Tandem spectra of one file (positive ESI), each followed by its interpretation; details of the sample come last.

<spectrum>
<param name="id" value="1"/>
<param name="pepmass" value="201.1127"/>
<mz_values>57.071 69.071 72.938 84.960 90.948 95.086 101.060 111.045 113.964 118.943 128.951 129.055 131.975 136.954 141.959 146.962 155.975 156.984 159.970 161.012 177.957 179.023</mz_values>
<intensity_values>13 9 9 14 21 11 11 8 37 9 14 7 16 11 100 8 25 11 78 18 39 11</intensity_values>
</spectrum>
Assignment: Tentative composition C10H17O4+. Much of the strong signal is not assigned to this ion. Retention time: 2.1 min.

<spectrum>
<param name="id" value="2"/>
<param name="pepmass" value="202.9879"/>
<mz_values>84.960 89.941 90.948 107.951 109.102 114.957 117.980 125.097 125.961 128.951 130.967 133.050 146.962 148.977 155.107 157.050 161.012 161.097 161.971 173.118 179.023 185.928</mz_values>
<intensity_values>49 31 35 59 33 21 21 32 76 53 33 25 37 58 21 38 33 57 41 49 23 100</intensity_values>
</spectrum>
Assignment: Likely inorganic or metal-containing ion. Estimated probability 0.80. Retention time: 2.1 min.

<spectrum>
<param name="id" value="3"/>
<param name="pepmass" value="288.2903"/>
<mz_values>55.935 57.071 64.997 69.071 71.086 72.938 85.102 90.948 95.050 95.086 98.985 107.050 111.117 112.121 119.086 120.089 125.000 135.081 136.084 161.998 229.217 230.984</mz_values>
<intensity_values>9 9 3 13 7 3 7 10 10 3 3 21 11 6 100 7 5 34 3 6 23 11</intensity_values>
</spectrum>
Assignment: Likely formula C17H34O2 ([M+NH4]+, ion C17H38NO2+). Retention time: 2.1 min.

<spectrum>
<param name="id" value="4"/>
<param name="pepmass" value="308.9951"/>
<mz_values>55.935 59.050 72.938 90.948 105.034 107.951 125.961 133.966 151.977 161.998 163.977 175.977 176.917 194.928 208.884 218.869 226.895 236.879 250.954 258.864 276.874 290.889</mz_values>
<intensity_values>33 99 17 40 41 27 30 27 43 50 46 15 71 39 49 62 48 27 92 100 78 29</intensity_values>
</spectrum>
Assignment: Likely inorganic or metal-containing ion. Estimated probability 0.80. Retention time: 2.1 min.

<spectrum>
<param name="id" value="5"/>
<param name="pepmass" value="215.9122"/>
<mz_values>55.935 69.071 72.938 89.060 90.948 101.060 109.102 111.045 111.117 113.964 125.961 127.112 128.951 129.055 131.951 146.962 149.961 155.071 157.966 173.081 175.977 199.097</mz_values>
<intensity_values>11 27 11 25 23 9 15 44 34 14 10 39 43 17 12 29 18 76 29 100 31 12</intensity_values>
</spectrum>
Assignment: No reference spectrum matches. No formula scored well. Retention time: 2.2 min.

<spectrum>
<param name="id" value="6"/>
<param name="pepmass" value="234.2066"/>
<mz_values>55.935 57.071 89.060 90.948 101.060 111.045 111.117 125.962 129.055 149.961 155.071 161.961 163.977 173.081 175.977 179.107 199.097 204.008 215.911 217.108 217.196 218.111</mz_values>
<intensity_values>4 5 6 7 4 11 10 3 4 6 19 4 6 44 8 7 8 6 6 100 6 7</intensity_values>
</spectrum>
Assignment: Tentative composition C12H28NO3+. Much of the strong signal is not assigned to this ion. Retention time: 2.2 min.

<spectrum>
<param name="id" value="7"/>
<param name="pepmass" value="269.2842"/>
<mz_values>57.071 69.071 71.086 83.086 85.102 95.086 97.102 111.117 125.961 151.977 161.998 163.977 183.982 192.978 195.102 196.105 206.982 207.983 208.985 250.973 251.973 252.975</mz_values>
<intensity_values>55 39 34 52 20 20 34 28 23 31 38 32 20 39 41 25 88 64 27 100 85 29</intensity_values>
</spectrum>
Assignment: Likely formula C18H36O ([M+H]+, ion C18H37O+). Much of the strong signal is not assigned to this ion. Retention time: 2.2 min.

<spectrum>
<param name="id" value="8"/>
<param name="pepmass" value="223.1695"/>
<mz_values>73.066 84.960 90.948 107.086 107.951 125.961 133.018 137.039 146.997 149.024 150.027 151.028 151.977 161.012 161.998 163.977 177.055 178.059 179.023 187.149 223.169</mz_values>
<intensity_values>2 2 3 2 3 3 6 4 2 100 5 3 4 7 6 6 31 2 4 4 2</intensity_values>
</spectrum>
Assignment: Likely formula C14H22O2 ([M+H]+, ion C14H23O2+). Much of the strong signal is not assigned to this ion. Retention time: 2.2 min.

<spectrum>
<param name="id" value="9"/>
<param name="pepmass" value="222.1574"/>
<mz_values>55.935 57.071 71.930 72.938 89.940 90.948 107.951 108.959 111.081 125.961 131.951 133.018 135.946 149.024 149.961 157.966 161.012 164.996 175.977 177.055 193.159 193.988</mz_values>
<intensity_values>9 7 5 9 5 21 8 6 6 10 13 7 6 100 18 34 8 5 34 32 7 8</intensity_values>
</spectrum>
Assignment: The ion is C14H21O2+. What was isolated is the M+1 isotope of that ion. Retention time: 2.2 min.

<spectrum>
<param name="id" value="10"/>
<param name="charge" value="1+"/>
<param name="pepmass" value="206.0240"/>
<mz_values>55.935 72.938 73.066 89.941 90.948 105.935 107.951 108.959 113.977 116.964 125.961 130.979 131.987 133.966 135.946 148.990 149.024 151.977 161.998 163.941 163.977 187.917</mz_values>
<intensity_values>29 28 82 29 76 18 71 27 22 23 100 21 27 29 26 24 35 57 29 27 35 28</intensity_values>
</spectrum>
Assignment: Likely inorganic or metal-containing ion. Estimated probability 0.80. Retention time: 2.3 min.

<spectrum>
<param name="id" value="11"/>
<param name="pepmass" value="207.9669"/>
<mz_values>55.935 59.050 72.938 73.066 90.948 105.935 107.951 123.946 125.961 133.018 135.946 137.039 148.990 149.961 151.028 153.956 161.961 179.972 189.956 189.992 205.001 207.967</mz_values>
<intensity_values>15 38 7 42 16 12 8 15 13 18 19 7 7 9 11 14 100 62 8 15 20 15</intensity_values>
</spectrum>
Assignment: Likely inorganic or metal-containing ion. Estimated probability 0.80. Retention time: 2.3 min.

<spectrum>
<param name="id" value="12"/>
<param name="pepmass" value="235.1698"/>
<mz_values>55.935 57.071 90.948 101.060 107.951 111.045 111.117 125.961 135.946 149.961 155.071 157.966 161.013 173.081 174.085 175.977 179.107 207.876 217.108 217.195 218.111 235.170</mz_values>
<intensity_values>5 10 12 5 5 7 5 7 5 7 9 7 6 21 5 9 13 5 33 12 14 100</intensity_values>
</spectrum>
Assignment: Tentative composition C15H23O2+. Retention time: 2.3 min.

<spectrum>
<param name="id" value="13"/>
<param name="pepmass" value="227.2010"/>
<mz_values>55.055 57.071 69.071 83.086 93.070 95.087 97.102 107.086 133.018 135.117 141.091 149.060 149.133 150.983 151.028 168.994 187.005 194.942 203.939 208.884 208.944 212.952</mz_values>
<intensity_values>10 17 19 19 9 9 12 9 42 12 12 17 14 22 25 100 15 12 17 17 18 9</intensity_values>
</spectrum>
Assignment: Likely formula C14H26O2 ([M+H]+, ion C14H27O2+). Much of the strong signal is not assigned to this ion. Retention time: 2.3 min.

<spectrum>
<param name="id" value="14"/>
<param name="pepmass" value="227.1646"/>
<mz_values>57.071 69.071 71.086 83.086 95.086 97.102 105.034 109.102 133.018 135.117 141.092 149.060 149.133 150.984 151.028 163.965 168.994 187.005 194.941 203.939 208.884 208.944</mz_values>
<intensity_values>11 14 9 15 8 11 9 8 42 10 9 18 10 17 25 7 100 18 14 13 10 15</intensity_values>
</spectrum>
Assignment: Likely formula C13H22O3 ([M+H]+, ion C13H23O3+). Much of the strong signal is not assigned to this ion. Retention time: 2.3 min.

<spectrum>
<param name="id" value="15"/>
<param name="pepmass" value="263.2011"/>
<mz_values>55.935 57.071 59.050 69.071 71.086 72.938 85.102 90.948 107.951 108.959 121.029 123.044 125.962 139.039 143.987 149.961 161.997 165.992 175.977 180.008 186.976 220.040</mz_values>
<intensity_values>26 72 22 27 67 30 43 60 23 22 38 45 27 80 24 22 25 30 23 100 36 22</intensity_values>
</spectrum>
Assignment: Tentative composition C17H27O2+. Much of the strong signal is not assigned to this ion. Retention time: 2.3 min.

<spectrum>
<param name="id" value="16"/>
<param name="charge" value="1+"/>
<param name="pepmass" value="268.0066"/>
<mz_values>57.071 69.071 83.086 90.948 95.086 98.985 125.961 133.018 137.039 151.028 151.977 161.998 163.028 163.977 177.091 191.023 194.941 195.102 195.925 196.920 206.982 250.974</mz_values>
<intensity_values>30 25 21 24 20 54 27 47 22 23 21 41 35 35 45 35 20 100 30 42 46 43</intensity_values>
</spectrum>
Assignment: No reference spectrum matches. No formula scored well. Fragments with one fitting formula: 57.071 C4H9+. Retention time: 2.3 min.

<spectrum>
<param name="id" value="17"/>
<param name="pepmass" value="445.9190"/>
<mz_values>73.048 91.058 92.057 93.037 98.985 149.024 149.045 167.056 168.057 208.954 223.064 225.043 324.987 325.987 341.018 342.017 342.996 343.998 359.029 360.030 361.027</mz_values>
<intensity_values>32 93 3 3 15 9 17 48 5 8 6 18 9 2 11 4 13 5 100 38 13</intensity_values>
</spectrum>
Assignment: Likely siloxane background ion. Estimated probability 0.95. Retention time: 2.3 min.

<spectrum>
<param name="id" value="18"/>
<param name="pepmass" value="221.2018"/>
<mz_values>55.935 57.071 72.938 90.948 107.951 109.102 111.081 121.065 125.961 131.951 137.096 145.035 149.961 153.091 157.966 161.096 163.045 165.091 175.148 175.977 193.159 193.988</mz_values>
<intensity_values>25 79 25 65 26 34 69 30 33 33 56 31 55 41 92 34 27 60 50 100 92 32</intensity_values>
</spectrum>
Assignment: Tentative composition C14H25N2+. Much of the strong signal is not assigned to this ion. Retention time: 2.3 min.

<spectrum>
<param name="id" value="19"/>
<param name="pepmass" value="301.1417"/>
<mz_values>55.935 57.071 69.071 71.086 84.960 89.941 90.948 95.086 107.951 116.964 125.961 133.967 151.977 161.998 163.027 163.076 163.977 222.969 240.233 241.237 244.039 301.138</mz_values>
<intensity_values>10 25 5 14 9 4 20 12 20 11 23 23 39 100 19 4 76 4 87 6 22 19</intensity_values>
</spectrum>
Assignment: The ion is C16H22NaO4+. Another ion of the same compound would help confirm this. Much of the strong signal is not assigned to this ion. Retention time: 2.3 min.

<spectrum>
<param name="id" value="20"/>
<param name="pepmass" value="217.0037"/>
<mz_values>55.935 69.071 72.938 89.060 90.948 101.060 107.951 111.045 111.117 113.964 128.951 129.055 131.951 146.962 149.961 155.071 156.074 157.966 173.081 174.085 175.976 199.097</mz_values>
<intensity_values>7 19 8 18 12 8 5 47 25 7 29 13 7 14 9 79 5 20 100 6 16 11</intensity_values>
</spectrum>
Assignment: Likely inorganic or metal-containing ion. Estimated probability 0.80. Retention time: 2.3 min.

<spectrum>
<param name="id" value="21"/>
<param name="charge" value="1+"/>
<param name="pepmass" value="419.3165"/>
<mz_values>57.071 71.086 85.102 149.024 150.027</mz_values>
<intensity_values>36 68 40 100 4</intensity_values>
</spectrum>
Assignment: Likely formula C26H42O4 ([M+H]+, ion C26H43O4+). Class: Benzene and substituted derivatives. Estimated probability 0.99. Retention time: 2.3 min.
Chance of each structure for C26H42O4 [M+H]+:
0.30 Diisononyl phthalate, CC(C)CCCCCCOC(=O)c1ccccc1C(=O)OCCCCCCC(C)C
0.05 Bis(3,5,5-trimethylhexyl) phthalate, CC(CCOC(=O)c1ccccc1C(=O)OCCC(C)CC(C)(C)C)CC(C)(C)C
0.03 bis(2,4-dimethylheptyl) benzene-1,2-dicarboxylate, CCCC(C)CC(C)COC(=O)c1ccccc1C(=O)OCC(C)CC(C)CCC
0.62 none of these
Peak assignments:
149.024 = C8H5O3+
85.102 = C6H13+
71.086 = C5H11+
57.071 = C4H9+

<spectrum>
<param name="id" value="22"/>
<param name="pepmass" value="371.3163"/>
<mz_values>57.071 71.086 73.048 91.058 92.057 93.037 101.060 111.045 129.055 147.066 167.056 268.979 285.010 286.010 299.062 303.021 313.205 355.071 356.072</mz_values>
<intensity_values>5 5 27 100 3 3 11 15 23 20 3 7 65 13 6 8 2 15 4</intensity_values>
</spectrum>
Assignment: The ion is C22H43O4+. Much of the strong signal is not assigned to this ion. Retention time: 2.3 min.

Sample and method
Source given for the study: environmental samples
Method: amino acid targeted analysis
Material: fracking fluid
Dataset: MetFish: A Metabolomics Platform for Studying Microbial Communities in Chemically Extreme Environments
